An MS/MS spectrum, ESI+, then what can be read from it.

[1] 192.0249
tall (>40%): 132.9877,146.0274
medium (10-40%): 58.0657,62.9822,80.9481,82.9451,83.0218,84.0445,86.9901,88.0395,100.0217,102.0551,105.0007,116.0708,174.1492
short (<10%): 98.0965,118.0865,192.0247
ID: Precursor loses C5H7NO3 to 62.9822. By mass alone: 88.0395 C3H6NO2+, 84.0445 C4H6NO+. Observed at 0.7 min.

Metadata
Species: Rattus norvegicus
MS platform: Q Exactive
Run details: sex: female
Study: Nicotine Feeding Response Metabolomics
